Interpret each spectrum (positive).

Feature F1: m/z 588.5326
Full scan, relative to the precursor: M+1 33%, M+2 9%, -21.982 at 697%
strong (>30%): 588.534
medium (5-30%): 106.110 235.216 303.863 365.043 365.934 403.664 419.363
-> The ion is C36H71NNaO3+. This ion alone may not settle the call. RT 935 s.

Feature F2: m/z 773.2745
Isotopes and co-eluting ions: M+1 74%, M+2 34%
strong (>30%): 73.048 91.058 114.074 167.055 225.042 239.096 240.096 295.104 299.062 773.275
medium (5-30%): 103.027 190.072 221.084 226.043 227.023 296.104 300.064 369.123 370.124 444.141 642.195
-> Reads as siloxane background ion. Confidence 0.95. RT 957 s.

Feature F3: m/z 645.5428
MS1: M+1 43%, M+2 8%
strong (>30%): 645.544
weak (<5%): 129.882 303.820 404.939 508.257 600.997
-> The ion is C39H74NaO5+. This ion alone may not settle the call. RT 960 s.

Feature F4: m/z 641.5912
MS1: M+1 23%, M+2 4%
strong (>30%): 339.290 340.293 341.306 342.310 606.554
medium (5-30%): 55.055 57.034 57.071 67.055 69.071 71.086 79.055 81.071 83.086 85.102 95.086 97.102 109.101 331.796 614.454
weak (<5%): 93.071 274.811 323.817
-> The ion is C39H78NO5+. What was isolated is the M+1 isotope of that ion. RT 960 s.

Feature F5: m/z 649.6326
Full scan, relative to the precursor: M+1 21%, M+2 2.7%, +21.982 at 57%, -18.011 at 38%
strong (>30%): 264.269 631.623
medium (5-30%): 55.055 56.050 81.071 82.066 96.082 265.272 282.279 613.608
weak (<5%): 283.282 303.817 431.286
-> The ion is C42H82NO3+. What was isolated is the M+1 isotope of that ion. RT 965 s.

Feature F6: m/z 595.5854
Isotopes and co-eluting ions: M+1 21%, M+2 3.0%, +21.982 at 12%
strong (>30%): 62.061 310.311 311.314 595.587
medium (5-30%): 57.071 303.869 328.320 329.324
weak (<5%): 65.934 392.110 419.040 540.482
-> The ion is C38H76NO3+. What was isolated is the M+1 isotope of that ion. RT 968 s.

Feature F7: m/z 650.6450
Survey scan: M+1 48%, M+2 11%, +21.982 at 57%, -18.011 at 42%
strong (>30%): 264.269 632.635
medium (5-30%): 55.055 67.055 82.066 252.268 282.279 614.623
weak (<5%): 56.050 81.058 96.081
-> The ion is C42H84NO3+. RT 997 s.

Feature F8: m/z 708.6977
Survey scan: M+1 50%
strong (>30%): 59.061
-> Fragments with one fitting formula: 59.061 C2H7N2+. Ranked ion formulas (unconfirmed): C44H90N3O3+ (77% of fragment height). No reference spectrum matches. RT 997 s.

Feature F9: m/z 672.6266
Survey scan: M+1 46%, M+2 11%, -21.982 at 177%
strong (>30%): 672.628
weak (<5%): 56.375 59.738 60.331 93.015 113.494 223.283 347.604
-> The ion is C42H83NNaO3+. This ion alone may not settle the call. RT 997 s.

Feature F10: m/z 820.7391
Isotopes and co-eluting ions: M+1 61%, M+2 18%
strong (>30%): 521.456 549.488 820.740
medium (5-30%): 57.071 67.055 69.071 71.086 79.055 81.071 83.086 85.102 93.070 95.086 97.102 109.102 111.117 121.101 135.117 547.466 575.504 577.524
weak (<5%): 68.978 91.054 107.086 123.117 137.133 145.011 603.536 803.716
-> The ion is C51H98NO6+. Class: Glycerolipids. Confidence 1.00. RT 1065 s.
Assigned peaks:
- 57.071 C4H9+
- 67.055 C5H7+
- 69.071 C5H9+
- 71.086 C5H11+
- 79.055 C6H7+
- 81.071 C6H9+
- 83.086 C6H11+
- 85.102 C6H13+
- 91.054 C7H7+
- 93.070 C7H9+
- 95.086 C7H11+
- 97.102 C7H13+
- 107.086 C8H11+
- 109.102 C8H13+
- 111.117 C8H15+
- 121.101 C9H13+
- 123.117 C9H15+
- 135.117 C10H15+
- 137.133 C10H17+
- 577.524 C37H69O4+
- 803.716 C51H95O6+ (NH3 lost)
- 820.740 precursor

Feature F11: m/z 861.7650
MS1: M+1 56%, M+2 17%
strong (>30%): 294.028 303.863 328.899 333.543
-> The ion is C53H101N2O6+. This ion alone may not settle the call. Some main peaks are unassigned, so the spectrum may be mixed. RT 1066 s.

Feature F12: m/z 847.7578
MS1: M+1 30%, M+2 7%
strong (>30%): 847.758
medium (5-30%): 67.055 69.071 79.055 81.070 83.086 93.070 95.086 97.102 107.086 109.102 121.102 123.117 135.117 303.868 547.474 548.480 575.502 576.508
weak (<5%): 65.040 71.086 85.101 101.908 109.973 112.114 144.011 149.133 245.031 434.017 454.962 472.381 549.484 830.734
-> The ion is C53H100NO6+. Class: Glycerolipids. What was isolated is the M+1 isotope of that ion. Confidence 0.97. RT 1067 s.

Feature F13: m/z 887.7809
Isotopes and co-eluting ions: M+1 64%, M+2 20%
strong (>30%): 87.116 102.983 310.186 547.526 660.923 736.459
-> The ion is C55H103N2O6+. This ion alone may not settle the call. Some main peaks are unassigned, so the spectrum may be mixed. RT 1067 s.

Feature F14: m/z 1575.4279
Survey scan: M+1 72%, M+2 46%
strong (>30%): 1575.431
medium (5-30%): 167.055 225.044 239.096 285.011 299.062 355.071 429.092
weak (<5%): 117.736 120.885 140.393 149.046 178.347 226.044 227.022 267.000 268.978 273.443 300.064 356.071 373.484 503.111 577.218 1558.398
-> Reads as siloxane background ion. Confidence 0.95. RT 1082 s.

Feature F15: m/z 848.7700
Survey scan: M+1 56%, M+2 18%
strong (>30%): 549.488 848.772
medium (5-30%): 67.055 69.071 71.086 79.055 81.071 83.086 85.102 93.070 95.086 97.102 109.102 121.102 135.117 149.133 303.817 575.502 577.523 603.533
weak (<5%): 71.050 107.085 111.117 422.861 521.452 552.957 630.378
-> The ion is C53H102NO6+. Class: Glycerolipids. Confidence 1.00. RT 1084 s.
Assigned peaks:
- 67.055 C5H7+
- 69.071 C5H9+
- 71.050 C4H7O+
- 71.086 C5H11+
- 79.055 C6H7+
- 81.071 C6H9+
- 83.086 C6H11+
- 85.102 C6H13+
- 93.070 C7H9+
- 95.086 C7H11+
- 97.102 C7H13+
- 107.085 C8H11+
- 109.102 C8H13+
- 111.117 C8H15+
- 121.102 C9H13+
- 135.117 C10H15+
- 149.133 C11H17+
- 577.523 C37H69O4+
- 848.772 precursor

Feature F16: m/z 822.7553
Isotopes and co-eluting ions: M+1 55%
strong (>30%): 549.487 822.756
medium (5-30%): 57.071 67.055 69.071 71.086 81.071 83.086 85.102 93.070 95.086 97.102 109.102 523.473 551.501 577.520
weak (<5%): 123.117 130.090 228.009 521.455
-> The ion is C51H100NO6+. Class: Glycerolipids. Confidence 1.00. RT 1085 s.
Assigned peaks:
- 57.071 C4H9+
- 67.055 C5H7+
- 69.071 C5H9+
- 71.086 C5H11+
- 81.071 C6H9+
- 83.086 C6H11+
- 85.102 C6H13+
- 93.070 C7H9+
- 95.086 C7H11+
- 97.102 C7H13+
- 109.102 C8H13+
- 123.117 C9H15+
- 822.756 precursor

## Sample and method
Source: Mus musculus
Acquired on: Thermo Q Exactive HF hybrid Orbitrap
Material: Cultured cells
Treatment: vehicle
This injection: vehicle: Vehicle; chromatography: HILIC; WatersTM CSH-C18 (2.1 x100 mm, 1.7 μm)
Study: Targeting Pancreatic Cancer Metabolic Dependencies through Glutamine Antagonism (Lipidomics mus musculus)
Accession: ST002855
